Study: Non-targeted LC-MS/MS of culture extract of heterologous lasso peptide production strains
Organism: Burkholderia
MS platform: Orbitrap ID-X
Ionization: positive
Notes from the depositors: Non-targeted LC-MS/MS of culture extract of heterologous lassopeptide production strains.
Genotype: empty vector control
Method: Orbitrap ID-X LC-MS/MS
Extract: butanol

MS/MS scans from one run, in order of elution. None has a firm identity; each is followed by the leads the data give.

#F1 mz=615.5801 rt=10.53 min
89.059	100,
615.580	89 "C38H76N2NaO2+ precursor",
133.086	55,
416.258	19,
90.063	15,
134.089	13,
415.254	13,
177.112	11,
87.044	6 "C4H7O2+",
178.116	3,
371.227	3,
221.139	3,
131.070	2,
372.232	2,
80.080	1,
611.175	1,
192.047	1,
117.995	1,
179.937	1,
199.925	1
-> [M+Na]+ of C38H76N2O2; probably CCCCCCCCCCCCCCCCCC(=O)NCCNC(=O)CCCCCCCCCCCCCCCCC or a near isomer. Likely class: Fatty Acyls. This ion alone may not settle the call. Confidence 0.71.

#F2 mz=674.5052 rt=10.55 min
89.060	100 "C4H9O2+",
133.086	56 "C6H13O3+",
177.112	13 "C8H17O4+",
87.044	12 "C4H7O2+",
85.101	7 "C6H13+",
117.091	6 "C6H13O2+",
503.307	5 "C22H47O12+",
131.070	4,
459.282	4,
221.140	3,
243.232	3,
674.510	3 "C33H72NO12+ precursor",
149.024	3,
97.101	2,
533.460	2,
99.117	2,
309.189	2,
90.063	2,
199.207	2,
283.178	2,
461.287	2,
460.285	2
-> Tentatively CCCCCCCCCCCOCCOCCOCCOCCOCCOCCOCCOCCOCCOCCOCCO or a related isomer (C33H68O12, [M+NH4]+). Likely class: Organooxygen compounds. Confidence 0.61.
Candidates for C33H68O12 [M+NH4]+, with the chance of each: 61% CCCCCCCCCCCOCCOCCOCCOCCOCCOCCOCCOCCOCCOCCOCCO | 39% not listed

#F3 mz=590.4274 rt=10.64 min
89.060	100,
133.086	62,
291.233	25,
87.044	24 "C4H7O2+",
247.207	24,
590.432	19 "C31H60NO9+ precursor",
121.065	15 "C8H9O+",
177.113	13,
165.092	11 "C10H13O2+",
195.123	10 "C8H19O5+",
85.101	8 "C6H13+",
573.405	6,
119.085	6 "C9H11+",
147.080	6 "C10H11O+",
221.141	6,
447.263	5,
131.071	5 "C6H11O3+",
335.257	4,
144.076	4,
149.096	4 "C10H13O+",
91.054	4,
239.802	4
-> Tentatively CCCCCCCCCc1ccc(OCCOCCOCCOCCOCCOCCOCCOCCO)cc1 or a related isomer (C31H56O9, [M+NH4]+). Likely class: Phenol ethers. Confidence 0.52.
Candidates for C31H56O9 [M+NH4]+, with the chance of each: 30% CCCCCCCCCc1ccc(OCCOCCOCCOCCOCCOCCOCCOCCO)cc1 | 20% CCCCCCC(C)(C)c1ccc(OCCOCCOCCOCCOCCOCCOCCOCCO)cc1 | 50% not listed

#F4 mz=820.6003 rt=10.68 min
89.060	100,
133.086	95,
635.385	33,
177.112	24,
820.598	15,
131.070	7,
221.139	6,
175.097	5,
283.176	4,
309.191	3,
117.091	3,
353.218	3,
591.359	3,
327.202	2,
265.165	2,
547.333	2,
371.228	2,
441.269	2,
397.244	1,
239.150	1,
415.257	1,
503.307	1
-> Small ions: 133.086 C6H13O3+, 131.070 C6H11O3+, 89.060 C4H9O2+. Often a marker: 133.086 (polyethylene glycol unit), 89.060 (polyethylene glycol unit); isomers are possible.

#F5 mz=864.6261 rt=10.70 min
133.086	100 "C6H13O3+",
679.410	32 "C30H63O16+",
177.112	26 "C8H17O4+",
864.623	19 "C42H90NO16+ precursor",
221.139	8 "C10H21O5+",
131.070	7 "C6H11O3+",
175.097	6 "C8H15O4+",
117.091	4,
309.192	4,
283.176	4,
265.165	3,
353.217	3,
635.383	3,
397.244	2,
327.202	2,
371.228	2,
591.361	2,
459.281	2,
441.269	2,
415.255	2,
485.296	1,
223.154	1
-> C42H90NO16+; most likely C42H86O16 as [M+NH4]+. No structure assigned. Confidence 0.80.
Candidates for C42H86O16 [M+NH4]+, with the chance of each: 50% CCCCCCCCCCCCOCCOCCOCCOCCOCCOCCOCCOCCOCCOCCOCCOCCOCCOCCOCCO | 50% not listed

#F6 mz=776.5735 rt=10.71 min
89.060	100 "C4H9O2+",
133.086	95 "C6H13O3+",
591.359	37 "C26H55O14+",
177.112	25 "C8H17O4+",
87.044	15 "C4H7O2+",
776.572	11 "C38H82NO14+ precursor",
131.070	6 "C6H11O3+",
221.139	6 "C10H21O5+",
175.097	5 "C8H15O4+",
283.176	4,
327.202	3,
117.091	3,
309.191	3,
547.332	3,
353.218	2,
503.307	2,
265.165	2,
371.230	2,
239.149	2,
397.245	2,
223.155	1,
415.256	1
-> Tentative composition C38H82NO14+. Confidence 0.50.
Candidates for C38H78O14 [M+NH4]+, with the chance of each: 42% CCCCCCCCCCCCOCCOCCOCCOCCOCCOCCOCCOCCOCCOCCOCCOCCOCCO | 58% not listed

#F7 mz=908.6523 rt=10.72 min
133.086	100 "C6H13O3+",
723.440	26,
177.113	24 "C8H17O4+",
908.656	21 "C44H94NO17+ precursor",
175.097	7 "C8H15O4+",
131.070	7 "C6H11O3+",
221.139	7,
117.091	5 "C6H13O2+",
309.192	5,
105.070	5 "C8H9+",
251.143	4,
588.695	3,
353.216	3,
467.985	3,
466.986	3,
234.976	3,
231.153	2,
407.873	2,
99.067	1
-> Tentative composition C44H94NO17+. Confidence 0.69.
Candidates for C44H90O17 [M+NH4]+, with the chance of each: 49% CCCCCCCCCCCCOCCOCCOCCOCCOCCOCCOCCOCCOCCOCCOCCOCCOCCOCCOCCOCCO | 51% not listed

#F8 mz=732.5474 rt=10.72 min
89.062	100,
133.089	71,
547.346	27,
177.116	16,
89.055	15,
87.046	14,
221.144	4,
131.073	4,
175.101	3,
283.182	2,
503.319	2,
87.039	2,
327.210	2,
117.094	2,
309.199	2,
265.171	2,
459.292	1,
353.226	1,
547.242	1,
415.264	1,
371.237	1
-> Tentative composition C36H78NO13+. This ion alone may not settle the call. Some main peaks are unassigned, so the spectrum may be mixed.

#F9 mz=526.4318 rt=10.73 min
89.060	100,
133.086	69,
327.202	51 "C14H31O8+",
103.039	15 "C4H7O3+",
177.112	12,
87.044	7 "C4H7O2+",
341.181	6,
283.176	4 "C12H27O7+",
239.149	4 "C10H23O6+",
221.139	3,
131.070	3,
195.123	2,
175.097	2,
147.065	1,
295.176	1
-> C27H60NO8+; most likely C27H56O8 as [M+NH4]+. No structure assigned. Likely class: Organooxygen compounds. Confidence 0.88.
Candidates for C27H56O8 [M+NH4]+, with the chance of each: 18% CCCCCCCCCCCCCOCCOCCOCCOCCOCCOCCOCCO | 6% CCCCCCCCCCCC(C)OCCOCCOCCOCCOCCOCCOCCO (in silico) | 76% not listed

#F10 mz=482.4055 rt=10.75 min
89.060	100,
133.086	56,
283.176	53 "C12H27O7+",
103.039	24 "C4H7O3+",
177.112	13,
87.044	10 "C4H7O2+",
297.155	9,
195.123	5 "C8H19O5+",
131.070	5 "C6H11O3+",
239.149	5 "C10H23O6+",
251.149	4,
175.097	3,
103.075	2,
279.144	2,
163.097	2,
147.065	2,
151.097	1,
71.086	1,
191.091	1
-> C25H56NO7+; most likely C25H52O7 as [M+NH4]+. No structure assigned. Confidence 0.86.
Candidates for C25H52O7 [M+NH4]+, with the chance of each: 27% CCCCCCCCCCCCCOCCOCCOCCOCCOCCOCCO | 8% CCCCCCCCCCCC(C)OCCOCCOCCOCCOCCOCCO (in silico) | 65% not listed

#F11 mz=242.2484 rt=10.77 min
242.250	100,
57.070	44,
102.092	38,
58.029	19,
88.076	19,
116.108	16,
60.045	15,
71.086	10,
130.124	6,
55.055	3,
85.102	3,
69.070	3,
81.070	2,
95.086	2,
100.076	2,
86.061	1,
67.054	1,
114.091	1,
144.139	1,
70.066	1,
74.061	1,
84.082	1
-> Small ions: 88.076 C4H10NO+, 85.102 C6H13+, 71.086 C5H11+, 69.070 C5H9+, 60.045 C2H6NO+, 58.029 C2H4NO+, 57.070 C4H9+, 55.055 C4H7+.

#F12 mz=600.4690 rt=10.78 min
89.060	100 "C4H9O2+",
133.086	65 "C6H13O3+",
415.254	35 "C18H39O10+",
177.112	14 "C8H17O4+",
87.044	7 "C4H7O2+",
371.228	4,
221.139	4,
327.202	3,
131.070	2,
283.176	2,
600.466	2 "C30H66NO10+ precursor",
265.165	1,
175.097	1,
309.191	1,
239.149	1
-> [M+NH4]+ of C30H62O10; probably Polidocanol, CCCCCCCCCCCCOCCOCCOCCOCCOCCOCCOCCOCCOCCO or a near isomer. Likely class: Organooxygen compounds. Confidence 0.86.
Candidates for C30H62O10 [M+NH4]+, with the chance of each: 86% Polidocanol, CCCCCCCCCCCCOCCOCCOCCOCCOCCOCCOCCOCCOCCO | 14% not listed

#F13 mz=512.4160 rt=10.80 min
89.059	100 "C4H9O2+",
133.086	56 "C6H13O3+",
329.207	33,
328.205	26,
90.063	25,
134.089	25,
327.201	12 "C14H31O8+",
135.090	11,
91.064	9,
177.112	8 "C8H17O4+",
178.115	5,
87.044	3,
179.117	2,
240.152	2,
285.181	2,
284.179	2,
239.149	2,
283.175	2,
241.154	2,
221.138	2,
222.142	1,
195.122	1
-> Tentative composition C26H58NO8+. This ion alone may not settle the call. Confidence 0.67.

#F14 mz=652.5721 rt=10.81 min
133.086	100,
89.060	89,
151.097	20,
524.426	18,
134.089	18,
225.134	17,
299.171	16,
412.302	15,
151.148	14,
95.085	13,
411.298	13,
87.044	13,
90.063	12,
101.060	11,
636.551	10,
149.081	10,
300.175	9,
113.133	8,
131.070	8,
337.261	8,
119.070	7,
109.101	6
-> C39H75N2O5+; most likely C39H74N2O5 as [M+H]+. No structure assigned. The selected precursor is its M+1 isotope peak. Confidence 0.73.

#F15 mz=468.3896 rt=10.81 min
89.060	100,
283.176	64 "C12H27O7+",
133.086	58,
177.113	13,
195.123	6 "C8H19O5+",
239.150	5 "C10H23O6+",
87.044	2,
151.097	1,
107.070	1,
130.086	1,
221.139	1
-> C24H54NO7+; most likely C24H50O7 as [M+NH4]+. No structure assigned. Likely class: Organooxygen compounds. Confidence 0.84.
Candidates for C24H50O7 [M+NH4]+, with the chance of each: 38% Hexaethylene glycol monododecyl ether, CCCCCCCCCCCCOCCOCCOCCOCCOCCOCCO | 5% CCCCCCCCCCC(C)OCCOCCOCCOCCOCCOCCO (in silico) | 57% not listed

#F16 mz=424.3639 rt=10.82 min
89.060	100,
239.149	65 "C10H23O6+",
133.086	59,
177.113	7,
195.123	6 "C8H19O5+",
151.097	5 "C6H15O4+",
87.044	1
-> [M+NH4]+ of C22H46O6; probably Laureth-5, CCCCCCCCCCCCOCCOCCOCCOCCOCCO or a near isomer. Confidence 0.78.
Candidates for C22H46O6 [M+NH4]+, with the chance of each: 27% Laureth-5, CCCCCCCCCCCCOCCOCCOCCOCCOCCO | 17% CCCCCCCCCCC(C)OCCOCCOCCOCCOCCO | 9% CCCCCCCCCC(CC)OCCOCCOCCOCCOCCO | 4% CCCCCCCC(CCCC)OCCOCCOCCOCCOCCO | 43% not listed

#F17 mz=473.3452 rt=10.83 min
473.345	100 "C24H50NaO7+ precursor",
271.191	18,
111.044	11 "C6H7O2+",
129.055	8 "C6H9O3+",
101.060	5 "C5H9O2+",
83.049	2 "C5H7O+",
185.117	2 "C10H17O3+",
69.070	1 "C5H9+",
147.065	1 "C6H11O4+",
305.157	1 "C12H26NaO7+",
135.080	1 "C9H11O+",
89.060	1
-> C24H50NaO7+; most likely C24H50O7 as [M+Na]+. No structure assigned. This ion alone may not settle the call. Confidence 0.88.

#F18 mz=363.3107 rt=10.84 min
89.059	100,
133.086	34,
195.123	31 "C8H19O5+",
151.096	6 "C6H15O4+",
177.112	4,
107.070	3,
87.044	1
-> Tentatively 3,6,9,12-Tetraoxatetracosan-1-ol, CCCCCCCCCCCCOCCOCCOCCOCCO or a related isomer (C20H42O5, [M+H]+). Likely class: Organooxygen compounds. Confidence 0.50.
Candidates for C20H42O5 [M+H]+, with the chance of each: 50% 3,6,9,12-Tetraoxatetracosan-1-ol, CCCCCCCCCCCCOCCOCCOCCOCCO | 8% 2-[2-[2-(2-dodecan-2-yloxyethoxy)ethoxy]ethoxy]ethanol, CCCCCCCCCCC(C)OCCOCCOCCOCCO | 42% not listed

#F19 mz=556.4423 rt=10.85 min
89.060	100 "C4H9O2+",
133.086	68 "C6H13O3+",
371.228	48 "C16H35O9+",
177.112	16 "C8H17O4+",
87.044	5 "C4H7O2+",
283.176	5 "C12H27O7+",
327.201	4 "C14H31O8+",
221.139	3,
556.442	2 "C28H62NO9+ precursor",
239.149	2,
131.070	1,
195.123	1,
107.070	1,
130.086	1
-> [M+NH4]+ of C28H58O9; probably Octaethylene glycol monododecyl ether, CCCCCCCCCCCCOCCOCCOCCOCCOCCOCCOCCOCCO or a near isomer. Likely class: Organooxygen compounds. Confidence 0.75.
Candidates for C28H58O9 [M+NH4]+, with the chance of each: 75% Octaethylene glycol monododecyl ether, CCCCCCCCCCCCOCCOCCOCCOCCOCCOCCOCCOCCO | 25% not listed

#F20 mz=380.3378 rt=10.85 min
89.059	100,
195.123	69 "C8H19O5+",
133.086	42,
177.112	8,
151.096	7 "C6H15O4+",
107.070	4,
71.085	1
-> Tentatively 3,6,9,12-Tetraoxatetracosan-1-ol, CCCCCCCCCCCCOCCOCCOCCOCCO or a related isomer (C20H42O5, [M+NH4]+). Likely class: Organooxygen compounds. Confidence 0.69.
Candidates for C20H42O5 [M+NH4]+, with the chance of each: 69% 3,6,9,12-Tetraoxatetracosan-1-ol, CCCCCCCCCCCCOCCOCCOCCOCCO | 9% 2-[2-[2-(2-dodecan-2-yloxyethoxy)ethoxy]ethoxy]ethanol, CCCCCCCCCCC(C)OCCOCCOCCOCCO | 6% 2-[2-[2-(2-dodecan-3-yloxyethoxy)ethoxy]ethoxy]ethanol, CCCCCCCCCC(CC)OCCOCCOCCOCCO | 16% not listed

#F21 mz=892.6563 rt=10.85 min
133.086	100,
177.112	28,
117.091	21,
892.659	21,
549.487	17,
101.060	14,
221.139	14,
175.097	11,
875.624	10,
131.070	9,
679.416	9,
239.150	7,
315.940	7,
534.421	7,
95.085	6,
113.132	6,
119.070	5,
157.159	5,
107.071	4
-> Small ions: 133.086 C6H13O3+, 131.070 C6H11O3+, 119.070 C5H11O3+, 117.091 C6H13O2+, 113.132 C8H17+, 101.060 C5H9O2+, 95.085 C7H11+. Often a marker: 133.086 (polyethylene glycol unit); isomers are possible.

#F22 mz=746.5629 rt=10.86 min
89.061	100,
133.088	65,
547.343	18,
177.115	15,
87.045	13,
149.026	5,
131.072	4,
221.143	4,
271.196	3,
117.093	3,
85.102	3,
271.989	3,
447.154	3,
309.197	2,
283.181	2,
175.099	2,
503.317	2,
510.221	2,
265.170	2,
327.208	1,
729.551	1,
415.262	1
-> Tentative composition C37H80NO13+.
